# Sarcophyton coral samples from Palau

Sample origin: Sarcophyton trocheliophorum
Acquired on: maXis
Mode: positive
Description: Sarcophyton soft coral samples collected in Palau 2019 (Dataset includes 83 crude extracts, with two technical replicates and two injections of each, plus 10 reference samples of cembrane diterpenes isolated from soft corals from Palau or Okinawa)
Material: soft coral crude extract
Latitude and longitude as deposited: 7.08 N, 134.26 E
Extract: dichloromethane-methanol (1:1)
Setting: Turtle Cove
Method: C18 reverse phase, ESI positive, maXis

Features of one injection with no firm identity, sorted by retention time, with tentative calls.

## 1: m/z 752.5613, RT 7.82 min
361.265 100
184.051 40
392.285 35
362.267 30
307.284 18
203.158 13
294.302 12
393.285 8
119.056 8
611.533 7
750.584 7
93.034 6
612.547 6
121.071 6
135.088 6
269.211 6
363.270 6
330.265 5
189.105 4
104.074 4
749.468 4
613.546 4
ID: Best ion formula, uncertain: C43H79NO7P+. Class: Glycerophospholipids. A better scan would help confirm this.
Annotated peaks: 93.034: C6H5O+; 269.211: C16H29O3+; 330.265: C18H36NO4+; 612.547: C37H75NO3P+

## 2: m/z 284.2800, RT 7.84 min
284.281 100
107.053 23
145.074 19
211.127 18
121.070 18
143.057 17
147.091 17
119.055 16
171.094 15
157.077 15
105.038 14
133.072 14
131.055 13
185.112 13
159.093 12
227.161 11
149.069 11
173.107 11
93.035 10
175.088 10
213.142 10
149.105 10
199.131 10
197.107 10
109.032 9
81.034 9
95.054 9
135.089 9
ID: Small ions: 81.034 C5H5O+. Formula: undetermined. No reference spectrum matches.

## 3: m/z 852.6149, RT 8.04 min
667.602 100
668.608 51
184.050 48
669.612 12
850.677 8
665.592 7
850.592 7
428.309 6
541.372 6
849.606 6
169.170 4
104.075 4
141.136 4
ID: Best ion formula, uncertain: C48H87NO9P+.
Annotated peaks: 667.602: C45H79O3+

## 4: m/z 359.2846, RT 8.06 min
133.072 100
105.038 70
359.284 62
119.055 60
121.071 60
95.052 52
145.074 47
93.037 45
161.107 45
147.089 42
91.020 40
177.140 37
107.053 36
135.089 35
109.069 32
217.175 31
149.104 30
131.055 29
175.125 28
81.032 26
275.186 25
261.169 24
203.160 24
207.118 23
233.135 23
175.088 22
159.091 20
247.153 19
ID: Formula: undetermined. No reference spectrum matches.

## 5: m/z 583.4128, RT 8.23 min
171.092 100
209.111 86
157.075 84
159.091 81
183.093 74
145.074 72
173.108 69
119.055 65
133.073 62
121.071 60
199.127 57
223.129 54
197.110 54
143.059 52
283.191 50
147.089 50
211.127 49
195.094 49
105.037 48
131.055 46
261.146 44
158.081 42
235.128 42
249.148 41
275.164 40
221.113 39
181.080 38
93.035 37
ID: Small ions: 171.092 C11H11N2+, 158.081 C7H12NO3+. Formula: undetermined. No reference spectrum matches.

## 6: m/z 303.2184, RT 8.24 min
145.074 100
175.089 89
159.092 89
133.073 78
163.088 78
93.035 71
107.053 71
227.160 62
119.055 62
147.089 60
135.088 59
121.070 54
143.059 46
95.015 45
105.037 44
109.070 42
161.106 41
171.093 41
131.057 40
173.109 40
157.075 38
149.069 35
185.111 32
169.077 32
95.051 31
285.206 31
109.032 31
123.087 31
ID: Formula: undetermined. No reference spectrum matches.

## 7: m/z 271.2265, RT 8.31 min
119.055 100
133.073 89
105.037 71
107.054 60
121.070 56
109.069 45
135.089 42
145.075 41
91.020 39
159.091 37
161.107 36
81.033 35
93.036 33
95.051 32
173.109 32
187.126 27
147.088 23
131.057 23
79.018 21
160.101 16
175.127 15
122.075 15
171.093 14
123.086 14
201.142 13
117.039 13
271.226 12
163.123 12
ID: Formula: undetermined. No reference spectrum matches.

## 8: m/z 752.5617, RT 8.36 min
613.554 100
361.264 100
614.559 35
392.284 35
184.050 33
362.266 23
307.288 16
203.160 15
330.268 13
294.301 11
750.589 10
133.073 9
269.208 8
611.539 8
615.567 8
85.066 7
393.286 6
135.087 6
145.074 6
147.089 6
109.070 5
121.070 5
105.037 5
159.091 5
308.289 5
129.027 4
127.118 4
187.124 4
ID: Best ion formula, uncertain: C43H79NO7P+. A better scan would help confirm this.
Annotated peaks: 85.066: C5H9O+; 611.539: C41H71O3+; 613.554: C41H73O3+
